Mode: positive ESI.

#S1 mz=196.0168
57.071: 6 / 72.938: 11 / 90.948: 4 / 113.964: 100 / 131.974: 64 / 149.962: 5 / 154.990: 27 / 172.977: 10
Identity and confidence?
Reads as inorganic or metal-containing ion. It comes off at 245 s.

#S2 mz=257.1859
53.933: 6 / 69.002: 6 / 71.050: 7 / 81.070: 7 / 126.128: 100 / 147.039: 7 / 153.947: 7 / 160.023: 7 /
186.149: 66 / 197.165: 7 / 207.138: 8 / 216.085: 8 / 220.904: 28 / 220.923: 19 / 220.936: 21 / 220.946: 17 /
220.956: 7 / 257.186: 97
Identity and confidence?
Composition C13H25N2O3+; not identified further. This scan alone may not settle the call. It comes off at 224 s.
Annotated peaks: m/z 81.070 C6H9+; m/z 126.128 C8H16N+; m/z 186.149 C10H20NO2+ (loss of C3H5NO); m/z 197.165 C11H21N2O+ (loss of C2H4O2); m/z 257.186 C13H25N2O3+ (precursor)

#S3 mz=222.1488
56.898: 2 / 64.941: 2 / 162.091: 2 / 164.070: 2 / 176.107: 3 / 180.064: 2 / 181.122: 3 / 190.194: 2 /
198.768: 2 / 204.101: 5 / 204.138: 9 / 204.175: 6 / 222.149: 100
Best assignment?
Composition C13H20NO2+; not identified further. It comes off at 226 s.

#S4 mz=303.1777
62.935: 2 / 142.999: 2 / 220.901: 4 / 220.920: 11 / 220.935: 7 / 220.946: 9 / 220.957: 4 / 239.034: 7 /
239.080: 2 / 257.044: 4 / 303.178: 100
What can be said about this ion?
Composition C13H28NaO6+; not identified further. This ion alone may not settle the call. It comes off at 252 s.

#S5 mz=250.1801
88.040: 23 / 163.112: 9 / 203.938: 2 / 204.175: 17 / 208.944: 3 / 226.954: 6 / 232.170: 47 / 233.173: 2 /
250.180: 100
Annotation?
Ion C15H24NO2+, likely [M+H]+ of C15H23NO2; structure open. It comes off at 244 s.
Candidates for C15H23NO2 [M+H]+, with the chance of each: 10-pyridin-3-yldecanoic acid, O=C(O)CCCCCCCCCc1cccnc1 7%; 10-pyridin-2-yldecanoic acid, O=C(O)CCCCCCCCCc1ccccn1 4%; none of these 89%
Annotated peaks: m/z 88.040 C3H6NO2+; m/z 163.112 C11H15O+ (loss of C4H9NO); m/z 204.175 C14H22N+ (loss of CH2O2); m/z 232.170 C15H22NO+ (loss of H2O); m/z 250.180 C15H24NO2+ (precursor)

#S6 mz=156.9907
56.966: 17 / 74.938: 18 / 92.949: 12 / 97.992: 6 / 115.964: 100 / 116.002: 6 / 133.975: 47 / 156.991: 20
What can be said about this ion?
Reads as inorganic or metal-containing ion. It comes off at 240 s.

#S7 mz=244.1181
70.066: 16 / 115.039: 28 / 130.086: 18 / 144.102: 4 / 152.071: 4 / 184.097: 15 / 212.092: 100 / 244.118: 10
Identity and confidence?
Ion C11H18NO5+, likely [M+H]+ of C11H17NO5; structure open. This scan alone may not settle the call. It comes off at 242 s.
Candidates for C11H17NO5 [M+H]+, with the chance of each: methyl 1-(4-methoxy-4-oxobutanoyl)pyrrolidine-2-carboxylate, COC(=O)CCC(=O)N1CCCC1C(=O)OC 24%; none of these 76%
Annotated peaks: m/z 70.066 C4H8N+; m/z 115.039 C5H7O3+; m/z 130.086 C6H12NO2+; m/z 144.102 C7H14NO2+; m/z 152.071 C8H10NO2+ (loss of C3H8O3); m/z 184.097 C9H14NO3+ (loss of C2H4O2); m/z 212.092 C10H14NO4+ (loss of CH4O); m/z 244.118 C11H18NO5+ (precursor)

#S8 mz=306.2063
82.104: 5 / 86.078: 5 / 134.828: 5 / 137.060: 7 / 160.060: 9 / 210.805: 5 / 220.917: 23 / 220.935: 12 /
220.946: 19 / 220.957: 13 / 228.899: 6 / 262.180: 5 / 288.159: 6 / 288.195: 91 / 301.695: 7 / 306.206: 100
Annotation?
Ion C18H28NO3+, likely [M+H]+ of C18H27NO3; structure open. It comes off at 250 s.
Annotated peaks: m/z 137.060 C8H9O2+; m/z 262.180 C16H24NO2+ (loss of C2H4O); m/z 288.195 C18H26NO2+ (loss of H2O); m/z 306.206 C18H28NO3+ (precursor)

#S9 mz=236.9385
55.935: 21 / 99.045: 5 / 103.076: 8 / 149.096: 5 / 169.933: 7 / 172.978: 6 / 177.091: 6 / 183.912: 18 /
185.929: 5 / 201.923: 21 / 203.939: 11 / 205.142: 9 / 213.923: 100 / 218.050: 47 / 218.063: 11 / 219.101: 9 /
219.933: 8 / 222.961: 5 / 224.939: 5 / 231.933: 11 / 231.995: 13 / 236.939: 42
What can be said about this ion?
Reads as inorganic or metal-containing ion. It comes off at 255 s.

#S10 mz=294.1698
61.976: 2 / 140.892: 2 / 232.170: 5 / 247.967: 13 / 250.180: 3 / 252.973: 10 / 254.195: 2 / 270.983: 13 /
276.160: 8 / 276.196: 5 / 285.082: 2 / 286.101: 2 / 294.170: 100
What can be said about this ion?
Ion formula probably C16H24NO4+. It comes off at 219 s.

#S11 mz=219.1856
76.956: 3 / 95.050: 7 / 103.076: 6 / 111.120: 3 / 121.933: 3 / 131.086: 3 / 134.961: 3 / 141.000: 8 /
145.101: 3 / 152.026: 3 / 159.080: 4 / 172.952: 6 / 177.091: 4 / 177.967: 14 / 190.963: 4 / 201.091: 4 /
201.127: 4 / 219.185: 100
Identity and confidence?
Fragments with one fitting formula: 131.086 C10H11+. It comes off at 230 s.

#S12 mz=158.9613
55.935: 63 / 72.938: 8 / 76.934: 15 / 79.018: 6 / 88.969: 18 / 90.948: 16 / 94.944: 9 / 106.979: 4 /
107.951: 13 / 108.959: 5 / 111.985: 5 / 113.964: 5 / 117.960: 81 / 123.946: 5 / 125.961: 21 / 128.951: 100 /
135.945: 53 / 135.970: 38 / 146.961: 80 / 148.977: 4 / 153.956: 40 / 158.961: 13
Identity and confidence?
Reads as inorganic or metal-containing ion. It comes off at 234 s.

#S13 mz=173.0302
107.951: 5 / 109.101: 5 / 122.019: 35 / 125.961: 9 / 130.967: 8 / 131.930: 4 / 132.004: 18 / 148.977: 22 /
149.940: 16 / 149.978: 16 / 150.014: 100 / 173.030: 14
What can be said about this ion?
Reads as inorganic or metal-containing ion. This scan alone may not settle the call. It comes off at 240 s.

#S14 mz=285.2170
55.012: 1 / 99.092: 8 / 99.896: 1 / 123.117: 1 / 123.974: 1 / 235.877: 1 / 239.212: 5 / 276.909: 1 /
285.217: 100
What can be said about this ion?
Ion C15H29N2O3+, likely [M+H]+ of C15H28N2O3; structure open. It comes off at 249 s.
Annotated peaks: m/z 99.092 C5H11N2+; m/z 123.117 C9H15+; m/z 239.212 C14H27N2O+ (loss of CH2O2); m/z 285.217 C15H29N2O3+ (precursor)

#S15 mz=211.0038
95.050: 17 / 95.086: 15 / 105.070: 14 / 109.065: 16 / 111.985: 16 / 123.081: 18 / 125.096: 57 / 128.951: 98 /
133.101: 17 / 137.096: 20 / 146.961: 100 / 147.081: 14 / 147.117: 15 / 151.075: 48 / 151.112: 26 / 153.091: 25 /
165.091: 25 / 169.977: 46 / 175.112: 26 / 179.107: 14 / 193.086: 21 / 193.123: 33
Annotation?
Reads as iron adduct ion (FeC6H9N3O2+). It comes off at 250 s.

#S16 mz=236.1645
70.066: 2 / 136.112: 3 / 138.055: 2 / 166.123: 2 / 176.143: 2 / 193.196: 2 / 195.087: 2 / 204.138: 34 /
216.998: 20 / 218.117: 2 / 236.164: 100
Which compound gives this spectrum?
Ion formula probably C14H22NO2+. It comes off at 255 s.
Annotated peaks: m/z 70.066 C4H8N+; m/z 136.112 C9H14N+; m/z 138.055 C7H8NO2+ (loss of C7H14); m/z 166.123 C10H16NO+ (loss of C4H6O); m/z 176.143 C12H18N+ (loss of C2H4O2); m/z 204.138 C13H18NO+ (loss of CH4O); m/z 236.164 C14H22NO2+ (precursor)

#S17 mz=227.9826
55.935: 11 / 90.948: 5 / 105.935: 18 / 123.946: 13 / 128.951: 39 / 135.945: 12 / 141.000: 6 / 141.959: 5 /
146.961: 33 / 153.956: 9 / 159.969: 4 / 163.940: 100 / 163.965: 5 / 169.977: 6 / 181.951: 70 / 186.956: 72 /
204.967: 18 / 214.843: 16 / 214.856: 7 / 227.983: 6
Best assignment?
Reads as inorganic or metal-containing ion. It comes off at 248 s.

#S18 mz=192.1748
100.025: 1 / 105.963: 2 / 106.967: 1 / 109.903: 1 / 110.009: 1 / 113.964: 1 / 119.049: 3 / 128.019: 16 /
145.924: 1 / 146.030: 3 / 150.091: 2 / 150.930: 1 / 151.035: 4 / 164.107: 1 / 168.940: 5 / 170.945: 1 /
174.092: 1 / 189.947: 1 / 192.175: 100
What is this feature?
Unassigned. It comes off at 254 s.

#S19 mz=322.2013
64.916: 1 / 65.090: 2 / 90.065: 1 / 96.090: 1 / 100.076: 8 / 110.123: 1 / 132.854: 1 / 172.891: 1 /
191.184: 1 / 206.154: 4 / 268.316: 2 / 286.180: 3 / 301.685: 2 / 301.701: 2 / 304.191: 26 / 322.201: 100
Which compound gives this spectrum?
Ion C18H28NO4+, likely [M+H]+ of C18H27NO4; structure open. It comes off at 238 s.
Candidates for C18H27NO4 [M+H]+, with the chance of each: CC12CCC3C(CCC(=O)C3(C)CCC(=O)O)C1CCC(=O)N2 17%; none of these 83%
Annotated peaks: m/z 100.076 C5H10NO+; m/z 206.154 C13H20NO+; m/z 304.191 C18H26NO3+ (loss of H2O); m/z 322.201 C18H28NO4+ (precursor)

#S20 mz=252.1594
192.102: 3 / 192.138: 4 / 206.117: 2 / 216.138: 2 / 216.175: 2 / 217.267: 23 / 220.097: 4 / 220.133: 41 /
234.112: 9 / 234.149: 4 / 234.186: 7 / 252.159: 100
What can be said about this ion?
Ion formula probably C14H22NO3+. It comes off at 233 s.
Annotated peaks: m/z 192.102 C11H14NO2+ (loss of C3H8O); m/z 192.138 C12H18NO+ (loss of C2H4O2); m/z 206.117 C12H16NO2+ (loss of C2H6O); m/z 216.138 C14H18NO+ (loss of 2 H2O); m/z 220.133 C13H18NO2+ (loss of CH4O); m/z 234.149 C14H20NO2+ (loss of H2O); m/z 252.159 C14H22NO3+ (precursor)

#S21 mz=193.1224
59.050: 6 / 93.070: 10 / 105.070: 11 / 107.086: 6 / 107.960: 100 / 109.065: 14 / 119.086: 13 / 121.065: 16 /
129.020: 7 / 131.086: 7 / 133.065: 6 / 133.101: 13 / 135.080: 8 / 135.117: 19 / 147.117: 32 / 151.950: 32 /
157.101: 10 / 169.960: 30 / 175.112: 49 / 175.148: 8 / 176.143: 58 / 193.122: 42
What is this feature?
Composition C12H17O2+; not identified further. It comes off at 238 s.

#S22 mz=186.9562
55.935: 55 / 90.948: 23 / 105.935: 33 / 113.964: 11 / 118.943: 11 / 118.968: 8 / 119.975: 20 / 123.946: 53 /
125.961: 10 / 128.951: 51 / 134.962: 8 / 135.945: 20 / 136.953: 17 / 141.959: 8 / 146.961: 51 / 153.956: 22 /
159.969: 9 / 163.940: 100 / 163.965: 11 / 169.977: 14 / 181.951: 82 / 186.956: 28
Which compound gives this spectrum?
Reads as inorganic or metal-containing ion. It comes off at 244 s.

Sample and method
Study organism: Synechococcus and Environmental
MS platform: Q-Exactive HF
Preparation in this study: DOM extracted on PPL solid phase; LC-MS/MS on Q-Exactive HF in positive mode, data-dependent MS2.
Method: Q-Exactive HF, positive mode, MS2
Title: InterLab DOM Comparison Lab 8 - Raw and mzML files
